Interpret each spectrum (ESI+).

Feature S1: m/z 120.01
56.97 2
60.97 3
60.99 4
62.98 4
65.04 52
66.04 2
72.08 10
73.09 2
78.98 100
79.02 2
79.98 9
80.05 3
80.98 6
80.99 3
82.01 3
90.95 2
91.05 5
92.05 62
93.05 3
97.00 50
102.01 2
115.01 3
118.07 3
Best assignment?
Tentative composition C3H6NO2S+. tR 1.8 min.

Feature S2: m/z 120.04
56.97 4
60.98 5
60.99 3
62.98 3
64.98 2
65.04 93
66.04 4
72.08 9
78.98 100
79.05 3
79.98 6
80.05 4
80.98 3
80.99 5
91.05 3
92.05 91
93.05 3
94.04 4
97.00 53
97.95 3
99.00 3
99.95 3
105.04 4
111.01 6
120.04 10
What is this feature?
Fragments: 92.05 C6H6N+, 65.04 C5H5+. Ion C7H6NO+, likely [M+H]+ of C7H5NO; structure open. tR 2.4 min.
Candidates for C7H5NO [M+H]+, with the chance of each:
- 2-Hydroxybenzonitrile, N#Cc1ccccc1O (0.11)
- Benzoxazole, c1ccc2ocnc2c1 (0.11)
- Anthranil, c1ccc2nocc2c1 (0.05)
- other (0.73)

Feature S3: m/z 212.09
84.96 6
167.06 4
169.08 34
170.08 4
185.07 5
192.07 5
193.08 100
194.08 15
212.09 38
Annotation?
Tentatively 1-acetyl beta carboline, CC(=O)c1nccc2c1[nH]c1ccccc12 (C13H10N2O, [M+H]+). The selected precursor is its M+1 isotope peak. tR 2.5 min.

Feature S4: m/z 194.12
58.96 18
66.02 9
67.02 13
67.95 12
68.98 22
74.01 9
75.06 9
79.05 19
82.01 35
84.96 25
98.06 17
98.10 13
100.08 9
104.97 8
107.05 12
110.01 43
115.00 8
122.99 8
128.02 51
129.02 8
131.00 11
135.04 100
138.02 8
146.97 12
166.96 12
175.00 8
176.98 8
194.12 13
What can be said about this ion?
Assigned ions: 135.04 C8H7O2+, 107.05 C7H7O+, 100.08 C5H10NO+, 98.06 C5H8NO+, 79.05 C6H7+, 67.02 C4H3O+. Tentative composition C11H16NO2+. tR 3.6 min.

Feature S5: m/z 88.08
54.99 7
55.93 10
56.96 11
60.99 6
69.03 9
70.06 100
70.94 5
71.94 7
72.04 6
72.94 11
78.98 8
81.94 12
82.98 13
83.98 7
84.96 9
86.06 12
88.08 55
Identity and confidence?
Ion C4H10NO+, likely [M+H]+ of C4H9NO; structure open. A better scan would help confirm this. tR 4.4 min.
Candidates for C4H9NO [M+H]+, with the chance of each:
- Isobutyramide, CC(C)C(N)=O (0.12)
- Butyramide, CCCC(N)=O (0.09)
- Dimethylacetamide, CC(=O)N(C)C (0.03)
- other (0.76)

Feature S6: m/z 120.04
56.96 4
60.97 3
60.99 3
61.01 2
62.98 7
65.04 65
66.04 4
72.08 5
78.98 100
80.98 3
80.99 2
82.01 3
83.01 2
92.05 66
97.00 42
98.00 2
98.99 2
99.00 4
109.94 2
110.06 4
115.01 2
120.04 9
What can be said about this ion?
Main product ions: 92.05 C6H6N+, 65.04 C5H5+. Ion C7H6NO+, likely [M+H]+ of C7H5NO; structure open. tR 4.5 min.

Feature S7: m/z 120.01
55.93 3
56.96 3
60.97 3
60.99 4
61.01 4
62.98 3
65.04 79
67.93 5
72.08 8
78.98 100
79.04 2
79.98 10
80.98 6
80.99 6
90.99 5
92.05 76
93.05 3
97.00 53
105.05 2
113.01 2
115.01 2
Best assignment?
Tentative composition C3H6NO2S+. tR 4.7 min.

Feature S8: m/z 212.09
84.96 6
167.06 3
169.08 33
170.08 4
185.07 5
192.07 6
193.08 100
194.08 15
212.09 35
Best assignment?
Probably not a sample metabolite as such: calcium adduct ion, CaC13H16+. tR 4.8 min.

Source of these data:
Acquired on: maXis
Run type: blank
Dataset: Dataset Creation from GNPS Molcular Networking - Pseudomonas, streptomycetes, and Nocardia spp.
